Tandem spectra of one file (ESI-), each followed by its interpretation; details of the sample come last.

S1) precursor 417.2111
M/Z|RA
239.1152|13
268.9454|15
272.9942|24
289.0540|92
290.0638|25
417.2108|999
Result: Formula candidates: C20H33O9- (score 0.33, explains 67%). The spectrum may be mixed. Retention time: 78 s. CE 30.

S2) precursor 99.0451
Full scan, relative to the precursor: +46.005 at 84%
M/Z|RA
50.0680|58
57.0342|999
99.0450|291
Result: C5H7O2-; most likely C5H8O2 as [M-H]-. No structure assigned. A better scan would help confirm this. (p = 0.87). Retention time: 78 s. CE 30.
Annotated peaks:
- 57.0342: C3H5O- (C2H2O lost)
- 99.0450: C5H7O2- precursor
Candidates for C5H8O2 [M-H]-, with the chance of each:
- Acetylacetone, CC(=O)CC(C)=O 24%
- 4-hydroxy-3-penten-2-one, CC(=O)C=C(C)O 7%
- penta-1,3-diene-2,4-diol, C=C(O)C=C(C)O 4%
- none of these 65%

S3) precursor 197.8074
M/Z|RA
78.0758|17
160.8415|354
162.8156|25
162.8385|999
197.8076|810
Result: Likely inorganic or metal-containing ion. (p = 0.65). Retention time: 79 s. CE 30.

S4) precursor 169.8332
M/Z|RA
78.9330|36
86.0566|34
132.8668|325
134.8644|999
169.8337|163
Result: Likely inorganic or metal-containing ion. (p = 0.65). Retention time: 81 s. CE 30.

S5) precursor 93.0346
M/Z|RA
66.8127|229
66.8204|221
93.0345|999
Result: Best ion formula, uncertain: C6H5O-. May be an in-source fragment. The spectrum may be mixed. Retention time: 89 s. CE 30.

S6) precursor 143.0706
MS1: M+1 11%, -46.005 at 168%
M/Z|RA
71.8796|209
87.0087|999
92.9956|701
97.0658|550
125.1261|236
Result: Ion formula C7H11O3-; adduct and structure open. A better scan would help confirm this. (p = 0.93). Retention time: 98 s. CE 30.
Annotated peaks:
- 87.0087: C3H3O3- (C4H8 lost)
- 97.0658: C6H9O- (CH2O2 lost)

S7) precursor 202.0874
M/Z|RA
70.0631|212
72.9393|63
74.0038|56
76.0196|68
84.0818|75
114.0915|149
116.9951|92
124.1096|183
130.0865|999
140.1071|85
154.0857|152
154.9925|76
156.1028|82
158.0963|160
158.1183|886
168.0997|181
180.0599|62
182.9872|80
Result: No annotation. The spectrum may be mixed. Retention time: 108 s. CE 30.

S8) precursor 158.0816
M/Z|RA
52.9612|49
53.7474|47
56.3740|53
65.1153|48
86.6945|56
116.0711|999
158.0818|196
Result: Best ion formula, uncertain: C7H12NO3-. May be an in-source fragment. (p = 0.60). Retention time: 114 s. CE 30.
Annotated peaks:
- 116.0711: C5H10NO2- (C2H2O lost)
- 158.0818: C7H12NO3- precursor

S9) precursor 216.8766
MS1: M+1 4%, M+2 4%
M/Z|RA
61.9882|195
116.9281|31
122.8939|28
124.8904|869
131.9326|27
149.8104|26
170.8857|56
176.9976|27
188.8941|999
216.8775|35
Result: Likely inorganic or metal-containing ion. (p = 0.80). Retention time: 123 s. CE 30.

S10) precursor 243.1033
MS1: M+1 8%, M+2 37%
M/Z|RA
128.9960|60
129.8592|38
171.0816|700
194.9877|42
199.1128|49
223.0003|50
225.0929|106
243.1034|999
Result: Neutral losses: H2O to 225.0929. Formula candidates: C15H15O3- (score 0.83, explains 61%). If right, neutral C15H16O3, [M-H]-. Assuming C15H15O3-: assigned ions: 225.0929 C15H13O2-, 199.1128 C14H15O-, 171.0816 C12H11O-. Retention time: 130 s. CE 30.

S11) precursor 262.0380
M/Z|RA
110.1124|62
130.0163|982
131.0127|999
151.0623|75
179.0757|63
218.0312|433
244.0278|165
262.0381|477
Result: Likely metal adduct ion. (p = 0.60). Retention time: 135 s. CE 30.

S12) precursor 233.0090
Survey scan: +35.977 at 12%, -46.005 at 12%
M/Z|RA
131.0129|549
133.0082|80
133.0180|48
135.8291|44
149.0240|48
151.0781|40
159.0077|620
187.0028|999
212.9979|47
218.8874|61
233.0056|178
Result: Neutral losses: CH2O2 to 187.0028, C2H2O3 to 159.0077. Retention time: 137 s. CE 30.

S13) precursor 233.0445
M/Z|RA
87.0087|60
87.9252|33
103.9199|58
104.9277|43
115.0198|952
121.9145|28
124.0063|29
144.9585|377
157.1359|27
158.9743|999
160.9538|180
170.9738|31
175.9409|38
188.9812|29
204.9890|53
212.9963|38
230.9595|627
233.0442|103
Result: Likely inorganic or metal-containing ion. (p = 0.80) The spectrum may be mixed. Retention time: 147 s. CE 30.

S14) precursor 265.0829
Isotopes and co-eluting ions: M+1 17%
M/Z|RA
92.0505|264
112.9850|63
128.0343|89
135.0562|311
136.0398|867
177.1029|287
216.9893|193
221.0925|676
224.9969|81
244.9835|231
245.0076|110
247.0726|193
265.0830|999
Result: [M-H]- of C12H14N2O5, probably Aminobenzoyl-glutamate, Nc1ccc(C(=O)NC(CCC(=O)O)C(=O)O)cc1. Class: Carboxylic acids and derivatives. (p = 0.88). Retention time: 180 s. CE 30.
Annotated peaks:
- 92.0505: C6H6N- (*c1ccc(N)cc1)
- 128.0343: C5H6NO3-
- 135.0562: C7H7N2O- (*NC(=O)c1ccc(N)cc1)
- 136.0398: C7H6NO2-
- 177.1029: C10H13N2O- (C2O4 lost)
- 221.0925: C11H13N2O3- (CO2 lost)
- 247.0726: C12H11N2O4- (H2O lost)
- 265.0830: C12H13N2O5- precursor
Candidates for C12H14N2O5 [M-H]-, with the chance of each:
- Aminobenzoyl-glutamate, Nc1ccc(C(=O)NC(CCC(=O)O)C(=O)O)cc1 88%
- 2-[(3-aminobenzoyl)amino]pentanedioic acid, Nc1cccc(C(=O)NC(CCC(=O)O)C(=O)O)c1 5%
- none of these 7%

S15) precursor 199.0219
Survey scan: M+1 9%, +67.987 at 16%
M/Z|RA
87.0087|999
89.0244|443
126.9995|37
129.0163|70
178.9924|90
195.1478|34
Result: No annotation. Retention time: 200 s. CE 30.

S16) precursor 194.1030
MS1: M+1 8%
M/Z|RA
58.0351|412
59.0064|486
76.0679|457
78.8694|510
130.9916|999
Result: Best ion formula, uncertain: C7H16NO5-. Some main peaks are unassigned, so the spectrum may be mixed. Retention time: 225 s. CE 30.

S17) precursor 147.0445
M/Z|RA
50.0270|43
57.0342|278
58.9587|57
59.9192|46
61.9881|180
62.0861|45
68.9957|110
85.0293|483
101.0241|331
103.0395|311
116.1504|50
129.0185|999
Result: No annotation. The spectrum may be mixed. Retention time: 290 s. CE 30.

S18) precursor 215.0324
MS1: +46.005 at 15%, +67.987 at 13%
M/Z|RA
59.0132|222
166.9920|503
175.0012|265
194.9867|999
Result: Best ion formula, uncertain: C5H12O7P-. Retention time: 291 s. CE 30.

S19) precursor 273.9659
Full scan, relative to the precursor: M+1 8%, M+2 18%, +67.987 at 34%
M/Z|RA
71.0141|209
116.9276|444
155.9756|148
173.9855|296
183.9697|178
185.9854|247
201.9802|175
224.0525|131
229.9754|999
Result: Likely inorganic or metal-containing ion. (p = 0.65). Retention time: 303 s. CE 30.

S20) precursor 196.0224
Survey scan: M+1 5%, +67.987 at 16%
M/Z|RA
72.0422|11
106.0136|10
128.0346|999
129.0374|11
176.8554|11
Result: [M-H+HCOONa]- of C5H7NO3, probably Pyroglutamic acid, O=C1CCC(C(=O)O)N1. This ion alone may not settle the call. (p = 0.72). Retention time: 309 s. CE 30.
Annotated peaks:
- 128.0346: C5H6NO3- (CHNaO2 lost)

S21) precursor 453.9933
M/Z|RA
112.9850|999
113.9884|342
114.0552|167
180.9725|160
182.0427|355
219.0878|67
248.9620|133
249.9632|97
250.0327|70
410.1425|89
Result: Probably not a sample metabolite as such: salt cluster ion, C10H9NO8F6Na3-. (p = 0.56) The spectrum may be mixed. Retention time: 369 s. CE 30.

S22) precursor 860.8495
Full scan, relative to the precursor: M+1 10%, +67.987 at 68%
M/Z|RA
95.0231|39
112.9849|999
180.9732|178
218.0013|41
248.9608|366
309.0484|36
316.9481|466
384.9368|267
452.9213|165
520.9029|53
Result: Probably not a sample metabolite as such: salt cluster ion, C13H9O22F6Na10-. (p = 0.63). Retention time: 370 s. CE 30.

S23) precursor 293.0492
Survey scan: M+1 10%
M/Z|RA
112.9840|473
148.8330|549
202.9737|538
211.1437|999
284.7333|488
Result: Likely inorganic or metal-containing ion. (p = 0.65). Retention time: 388 s. CE 30.

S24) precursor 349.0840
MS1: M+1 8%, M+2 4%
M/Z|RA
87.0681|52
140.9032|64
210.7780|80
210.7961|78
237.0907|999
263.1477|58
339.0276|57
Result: Formula candidates: C19H13N2O5- (score 0.10, explains 49%). Retention time: 423 s. CE 30.

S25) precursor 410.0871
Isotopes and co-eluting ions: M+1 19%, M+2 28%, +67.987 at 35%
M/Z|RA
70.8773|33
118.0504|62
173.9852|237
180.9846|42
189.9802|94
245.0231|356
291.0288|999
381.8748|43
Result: Formula candidates: C13H20N3O10S- (score 0.28, explains 88%). Retention time: 438 s. CE 30.

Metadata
Mass spectrometer: Thermo Q Exactive HF hybrid Orbitrap
Run type: pooled QC
This injection: chromatography: HILIC; XBridge BEH Amide (100 x 2.1mm,2.5um); material: HEK cells
Dataset: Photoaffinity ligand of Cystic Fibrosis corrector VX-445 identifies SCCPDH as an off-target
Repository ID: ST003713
